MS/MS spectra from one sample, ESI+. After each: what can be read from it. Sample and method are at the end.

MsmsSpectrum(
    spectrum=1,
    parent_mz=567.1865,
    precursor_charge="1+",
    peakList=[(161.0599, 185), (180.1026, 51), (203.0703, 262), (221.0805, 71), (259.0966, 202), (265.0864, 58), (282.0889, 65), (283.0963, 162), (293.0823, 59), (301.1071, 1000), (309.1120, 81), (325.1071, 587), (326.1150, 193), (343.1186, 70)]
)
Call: Ion formula probably C30H31O11+. Retention time: 214 s.
Annotated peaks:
  161.0599 C10H9O2+
  203.0703 C12H11O3+
  221.0805 C12H13O4+
  259.0966 C15H15O4+
  265.0864 C17H13O3+
  283.0963 C17H15O4+
  293.0823 C18H13O4+
  301.1071 C17H17O5+
  309.1120 C19H17O4+
  325.1071 C19H17O5+
  326.1150 C19H18O5+•
  343.1186 C19H19O6+

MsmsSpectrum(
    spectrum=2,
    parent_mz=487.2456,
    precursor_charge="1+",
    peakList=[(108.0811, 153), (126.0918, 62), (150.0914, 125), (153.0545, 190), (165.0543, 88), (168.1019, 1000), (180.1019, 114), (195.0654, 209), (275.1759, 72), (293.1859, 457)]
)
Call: By mass alone: 153.0545 C8H9O3+, 150.0914 C9H12NO+, 126.0918 C7H12NO+, 108.0811 C7H10N+. No confident formula. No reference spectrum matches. Retention time: 209 s.

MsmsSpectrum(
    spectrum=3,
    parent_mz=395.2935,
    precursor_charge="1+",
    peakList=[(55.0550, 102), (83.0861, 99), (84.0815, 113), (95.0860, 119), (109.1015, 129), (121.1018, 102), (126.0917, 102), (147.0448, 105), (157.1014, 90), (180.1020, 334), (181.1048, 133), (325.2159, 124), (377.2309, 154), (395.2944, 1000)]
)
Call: By mass alone: 157.1014 C12H13+, 126.0917 C7H12NO+, 121.1018 C9H13+, 109.1015 C8H13+, 95.0860 C7H11+, 84.0815 C5H10N+, 83.0861 C6H11+. No confident formula. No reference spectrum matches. Retention time: 208 s.

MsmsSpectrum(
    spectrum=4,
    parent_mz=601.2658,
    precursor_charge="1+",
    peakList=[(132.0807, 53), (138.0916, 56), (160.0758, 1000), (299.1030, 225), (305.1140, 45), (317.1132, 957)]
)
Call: Ion C33H37N4O7+, likely [M+H]+ of C33H36N4O7; structure open. Retention time: 211 s.
Annotated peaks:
  132.0807 C9H10N+
  138.0916 C8H12NO+
  160.0758 C10H10NO+
  299.1030 C16H15N2O4+
  305.1140 C15H17N2O5+
  317.1132 C16H17N2O5+

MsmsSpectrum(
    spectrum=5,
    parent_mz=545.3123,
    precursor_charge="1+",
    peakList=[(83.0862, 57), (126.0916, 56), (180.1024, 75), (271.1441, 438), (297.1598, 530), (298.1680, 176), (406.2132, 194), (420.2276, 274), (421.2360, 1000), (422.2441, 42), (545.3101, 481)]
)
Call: By mass alone: 126.0916 C7H12NO+, 83.0862 C6H11+. Ranked ion formulas (unconfirmed): C32H41N4O4+ 0.11. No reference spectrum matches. Retention time: 213 s.

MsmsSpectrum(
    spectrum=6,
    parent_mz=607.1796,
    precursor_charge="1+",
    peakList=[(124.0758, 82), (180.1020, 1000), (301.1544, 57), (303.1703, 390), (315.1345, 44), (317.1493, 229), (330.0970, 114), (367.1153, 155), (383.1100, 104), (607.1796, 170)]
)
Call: Ion formula probably C30H32NaO12+. This ion alone may not settle the call. Retention time: 213 s.

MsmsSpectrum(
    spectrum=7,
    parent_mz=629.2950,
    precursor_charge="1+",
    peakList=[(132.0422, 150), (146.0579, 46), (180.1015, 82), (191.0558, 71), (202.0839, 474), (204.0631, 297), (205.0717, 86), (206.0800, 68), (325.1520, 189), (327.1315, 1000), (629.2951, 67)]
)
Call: Ion C33H42N4NaO7+, likely [M+Na]+ of C33H42N4O7; structure open. Retention time: 216 s.
Annotated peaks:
  132.0422 C6H7NNaO+
  146.0579 C7H9NNaO+
  180.1015 C10H14NO2+
  202.0839 C10H13NNaO2+
  204.0631 C9H11NNaO3+
  629.2951 C33H42N4NaO7+ (precursor)

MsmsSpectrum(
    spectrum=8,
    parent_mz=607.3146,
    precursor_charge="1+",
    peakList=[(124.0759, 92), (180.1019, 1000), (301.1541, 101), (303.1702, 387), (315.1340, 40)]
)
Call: Ion C33H43N4O7+, likely [M+H]+ of C33H42N4O7; structure open. Retention time: 208 s.
Annotated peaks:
  124.0759 C7H10NO+
  180.1019 C10H14NO2+
  301.1541 C17H21N2O3+
  303.1702 C17H23N2O3+
  315.1340 C17H19N2O4+

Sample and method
Organism or sample type: Homo sapiens
Instrument: Q Exactive
Study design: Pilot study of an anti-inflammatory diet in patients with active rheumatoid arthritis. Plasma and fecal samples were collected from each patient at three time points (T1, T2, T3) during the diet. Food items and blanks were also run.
Time: visit T3
Clinical group: rheumatoid arthritis
Method: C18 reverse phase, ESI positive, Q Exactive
Treatment: anti-inflammatory diet
Material: feces
Extract: methanol-water (1:1)
Project: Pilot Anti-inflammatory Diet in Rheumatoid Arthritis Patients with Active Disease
Tags: rheumatoid arthritis, diet
Repository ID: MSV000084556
